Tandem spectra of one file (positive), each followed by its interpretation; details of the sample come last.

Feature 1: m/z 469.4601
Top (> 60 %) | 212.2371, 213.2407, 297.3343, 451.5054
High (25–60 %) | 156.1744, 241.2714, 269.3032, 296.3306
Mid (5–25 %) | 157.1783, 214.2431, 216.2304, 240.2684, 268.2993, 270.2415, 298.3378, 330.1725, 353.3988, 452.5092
Best ion formula, uncertain: C30H61O3+. Another ion of the same compound would help confirm this. Retention 61.5 min.

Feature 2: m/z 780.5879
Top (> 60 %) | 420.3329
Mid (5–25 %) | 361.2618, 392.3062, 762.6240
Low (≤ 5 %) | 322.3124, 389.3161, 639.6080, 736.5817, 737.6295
Best ion formula, uncertain: C45H83NO7P+. This scan alone may not settle the call. Retention 61.6 min.

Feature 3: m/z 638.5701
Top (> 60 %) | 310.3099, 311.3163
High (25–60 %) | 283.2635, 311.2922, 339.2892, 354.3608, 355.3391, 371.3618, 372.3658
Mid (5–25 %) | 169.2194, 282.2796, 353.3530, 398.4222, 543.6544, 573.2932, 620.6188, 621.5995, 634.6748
Ion formula C39H76NO5+; adduct and structure open. Retention 61.6 min.

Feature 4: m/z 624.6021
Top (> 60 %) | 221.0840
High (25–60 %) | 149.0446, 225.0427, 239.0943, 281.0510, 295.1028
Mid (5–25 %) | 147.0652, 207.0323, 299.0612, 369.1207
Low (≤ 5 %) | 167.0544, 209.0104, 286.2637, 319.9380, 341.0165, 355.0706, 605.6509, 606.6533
By mass alone: 149.0446 C5H9O5+, 147.0652 C6H11O4+. Retention 61.8 min.

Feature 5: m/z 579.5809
Top (> 60 %) | 296.2942 [C19H38NO+], 310.3098 [C20H40NO+]
High (25–60 %) | 313.3207 [C19H41N2O+], 327.3363 [C20H43N2O+]
Mid (5–25 %) | 282.2786 [C18H36NO+], 295.3101 [C19H39N2+], 309.3260 [C20H41N2+], 324.3253 [C21H42NO+]
Low (≤ 5 %) | 95.0853, 97.1007, 109.1008, 171.1025, 281.2950, 299.3052, 323.3421, 341.3529, 561.5736
Likely N-[2-(heptadecanoylamino)ethyl]octadecanamide, CCCCCCCCCCCCCCCCCC(=O)NCCNC(=O)CCCCCCCCCCCCCCCC or a close isomer (C37H74N2O2, [M+H]+). Class: Fatty Acyls. Retention 61.9 min.
Candidates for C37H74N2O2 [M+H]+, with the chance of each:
- N-[2-(heptadecanoylamino)ethyl]octadecanamide, CCCCCCCCCCCCCCCCCC(=O)NCCNC(=O)CCCCCCCCCCCCCCCC, p=0.74
- something else, p=0.26

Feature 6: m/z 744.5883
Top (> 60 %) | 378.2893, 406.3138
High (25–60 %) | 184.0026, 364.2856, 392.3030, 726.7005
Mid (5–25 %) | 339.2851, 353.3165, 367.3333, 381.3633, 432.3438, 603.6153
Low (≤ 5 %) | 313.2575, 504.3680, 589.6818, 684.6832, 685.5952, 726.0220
Best ion formula, uncertain: C42H83NO7P+. Retention 61.9 min.

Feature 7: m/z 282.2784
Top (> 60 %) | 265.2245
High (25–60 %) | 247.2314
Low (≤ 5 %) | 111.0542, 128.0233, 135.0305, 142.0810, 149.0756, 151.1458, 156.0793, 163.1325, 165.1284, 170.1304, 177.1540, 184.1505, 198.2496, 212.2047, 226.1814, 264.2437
Best ion formula, uncertain: C18H36NO+. Some main peaks are unassigned, so the spectrum may be mixed. Retention 62.1 min.

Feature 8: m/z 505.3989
Top (> 60 %) | 95.0850 [C7H11+], 109.1010 [C8H13+], 123.1164 [C9H15+]
High (25–60 %) | 97.1011 [C7H13+], 111.1167 [C8H15+], 121.1007 [C9H13+], 135.1156, 137.1324 [C10H17+], 149.1313 [C11H17+], 151.1475 [C11H19+], 179.1796 [C13H23+], 455.4632
Mid (5–25 %) | 119.0856 [C9H11+], 137.0956 [C9H13O+], 177.1623, 181.8081, 427.0265, 446.2717
Best ion formula, uncertain: C30H53N2O4+. This scan alone may not settle the call. Retention 62.1 min.

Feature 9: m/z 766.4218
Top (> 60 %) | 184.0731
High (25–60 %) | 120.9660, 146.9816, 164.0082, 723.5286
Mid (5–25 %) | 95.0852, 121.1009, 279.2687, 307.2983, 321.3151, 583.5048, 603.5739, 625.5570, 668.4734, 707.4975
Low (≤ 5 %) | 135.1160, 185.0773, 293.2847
By mass alone: 121.1009 C9H13+, 95.0852 C7H11+. Retention 62.2 min.

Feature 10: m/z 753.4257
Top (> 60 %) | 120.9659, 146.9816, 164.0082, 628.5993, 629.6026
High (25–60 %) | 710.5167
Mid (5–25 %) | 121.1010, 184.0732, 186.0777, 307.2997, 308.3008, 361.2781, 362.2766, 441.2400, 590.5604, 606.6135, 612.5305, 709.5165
By mass alone: 121.1010 C9H13+. Retention 62.4 min.

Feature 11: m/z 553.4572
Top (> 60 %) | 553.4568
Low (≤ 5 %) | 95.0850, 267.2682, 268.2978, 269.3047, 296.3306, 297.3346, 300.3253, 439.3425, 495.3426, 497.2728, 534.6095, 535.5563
Best ion formula, uncertain: C35H62NaO3+. Another ion of the same compound would help confirm this. Retention 62.4 min.

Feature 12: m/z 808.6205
Top (> 60 %) | 392.2795 [C23H38NO4+]
High (25–60 %) | 417.3589 [C27H47NO2+•], 446.3380 [C24H49NO4P+]
Mid (5–25 %) | 363.2680 [C26H35O+], 667.6426, 749.5682 [C44H80NO6P+•], 790.6633
Low (≤ 5 %) | 184.0528, 294.2701, 388.3893, 390.3557, 418.3127, 420.3333, 421.4127, 422.3539, 472.4041, 540.4093, 625.6383
Best ion formula, uncertain: C47H87NO7P+. This scan alone may not settle the call. Retention 62.5 min.

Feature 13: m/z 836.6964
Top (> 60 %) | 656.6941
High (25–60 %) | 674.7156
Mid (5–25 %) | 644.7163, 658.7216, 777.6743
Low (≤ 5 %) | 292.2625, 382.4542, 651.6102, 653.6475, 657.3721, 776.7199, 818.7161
Ion formula C50H94NO8+; adduct and structure open. This scan alone may not settle the call. Retention 62.7 min.

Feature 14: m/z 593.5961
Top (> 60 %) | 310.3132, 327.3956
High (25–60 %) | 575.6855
Likely formula C38H76N2O2 ([M+H]+, ion C38H77N2O2+). Retention 62.8 min.

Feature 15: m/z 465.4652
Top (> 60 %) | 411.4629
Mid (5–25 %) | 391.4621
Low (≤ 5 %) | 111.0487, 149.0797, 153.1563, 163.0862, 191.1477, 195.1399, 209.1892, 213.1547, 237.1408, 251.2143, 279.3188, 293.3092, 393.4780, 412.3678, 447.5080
Best ion formula, uncertain: C31H61O2+. Another ion of the same compound would help confirm this. Some main peaks are unassigned, so the spectrum may be mixed. Retention 62.8 min.

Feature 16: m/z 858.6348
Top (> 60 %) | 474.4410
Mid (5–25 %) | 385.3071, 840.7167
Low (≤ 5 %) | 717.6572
Ion formula C51H89NO7P+; adduct and structure open. Class: Glycerophospholipids. This scan alone may not settle the call. Retention 63.1 min.

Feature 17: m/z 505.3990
Top (> 60 %) | 95.0853 [C7H11+], 109.1009 [C8H13+], 123.1170 [C9H15+], 151.1475 [C11H19+]
High (25–60 %) | 111.1167 [C8H15+], 121.1004 [C9H13+], 151.9715, 235.1763, 262.2401 [C17H30N2+•], 341.8528, 393.4068, 411.9994, 412.7346, 416.3073, 460.9402, 463.1903, 487.3295
Best ion formula, uncertain: C30H53N2O4+. Retention 63.1 min.

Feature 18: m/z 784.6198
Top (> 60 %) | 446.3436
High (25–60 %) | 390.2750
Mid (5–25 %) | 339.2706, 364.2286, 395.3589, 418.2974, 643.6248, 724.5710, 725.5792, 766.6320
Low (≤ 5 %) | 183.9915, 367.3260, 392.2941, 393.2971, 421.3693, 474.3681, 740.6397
Ion formula C45H87NO7P+; adduct and structure open. This scan alone may not settle the call. Retention 63.3 min.

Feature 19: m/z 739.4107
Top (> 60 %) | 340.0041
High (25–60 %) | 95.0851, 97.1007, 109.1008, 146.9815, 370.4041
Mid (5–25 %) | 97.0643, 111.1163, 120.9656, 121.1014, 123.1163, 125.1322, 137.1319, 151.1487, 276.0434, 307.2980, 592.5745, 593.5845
By mass alone: 137.1319 C10H17+, 125.1322 C9H17+, 123.1163 C9H15+, 121.1014 C9H13+, 111.1163 C8H15+, 109.1008 C8H13+, 97.1007 C7H13+, 97.0643 C6H9O+, 95.0851 C7H11+. Retention 63.4 min.

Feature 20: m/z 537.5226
Top (> 60 %) | 537.5248 [C35H69O3+ (precursor)]
High (25–60 %) | 95.0851 [C7H11+], 239.2366 [C16H31O+]
Mid (5–25 %) | 97.1008 [C7H13+], 99.1165 [C7H15+], 109.1008 [C8H13+], 111.1166 [C8H15+], 113.1322 [C8H17+], 123.1166 [C9H15+], 137.1327 [C10H17+], 257.2469 [C16H33O2+], 282.2798, 297.2786 [C19H37O2+]
Low (≤ 5 %) | 125.1320 [C9H17+], 127.1481 [C9H19+], 151.1478 [C11H19+], 165.1636 [C12H21+], 221.2263 [C16H29+]
Best ion formula, uncertain: C35H69O3+. Another ion of the same compound would help confirm this. Retention 63.4 min.

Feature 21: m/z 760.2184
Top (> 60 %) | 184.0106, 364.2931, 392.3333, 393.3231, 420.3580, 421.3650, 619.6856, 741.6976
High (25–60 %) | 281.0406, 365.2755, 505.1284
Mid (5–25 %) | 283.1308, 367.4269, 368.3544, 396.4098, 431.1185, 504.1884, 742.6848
Likely siloxane background ion. This scan alone may not settle the call. Retention 63.5 min.

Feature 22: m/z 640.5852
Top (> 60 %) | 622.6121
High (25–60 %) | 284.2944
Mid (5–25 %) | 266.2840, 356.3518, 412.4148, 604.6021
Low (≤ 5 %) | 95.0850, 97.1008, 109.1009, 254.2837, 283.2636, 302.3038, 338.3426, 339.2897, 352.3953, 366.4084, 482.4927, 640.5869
Ion formula C39H78NO5+; adduct and structure open. Some main peaks are unassigned, so the spectrum may be mixed. Retention 63.5 min.

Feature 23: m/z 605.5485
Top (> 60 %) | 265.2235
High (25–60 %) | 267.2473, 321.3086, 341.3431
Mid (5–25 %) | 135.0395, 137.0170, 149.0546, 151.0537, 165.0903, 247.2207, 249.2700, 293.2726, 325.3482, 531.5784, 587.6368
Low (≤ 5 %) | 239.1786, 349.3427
Ion formula C39H73O4+; adduct and structure open. This scan alone may not settle the call. Retention 63.6 min.

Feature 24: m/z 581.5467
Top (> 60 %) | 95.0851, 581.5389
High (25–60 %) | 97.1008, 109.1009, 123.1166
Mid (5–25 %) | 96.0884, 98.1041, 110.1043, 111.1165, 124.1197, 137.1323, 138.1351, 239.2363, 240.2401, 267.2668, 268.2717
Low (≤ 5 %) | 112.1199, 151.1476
By mass alone: 151.1476 C11H19+, 137.1323 C10H17+, 123.1166 C9H15+, 111.1165 C8H15+, 109.1009 C8H13+, 97.1008 C7H13+, 95.0851 C7H11+. Ranked ion formulas (unconfirmed): C37H73O4+ 0.23. Retention 63.6 min.

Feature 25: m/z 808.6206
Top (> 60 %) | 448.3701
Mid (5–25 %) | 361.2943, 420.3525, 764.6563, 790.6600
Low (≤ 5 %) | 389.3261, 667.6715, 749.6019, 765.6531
Ion formula C47H87NO7P+; adduct and structure open. Class: Glycerophospholipids. This scan alone may not settle the call. Retention 63.7 min.

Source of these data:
Species: Homo sapiens
Mass spectrometer: LTQ Orbitrap Velos
Run details: material: Calu-3 2B4 cells; time: 7 hours; method: lipidomics, positive mode; treatment: MERS-CoV delta16 mutant infection
Study: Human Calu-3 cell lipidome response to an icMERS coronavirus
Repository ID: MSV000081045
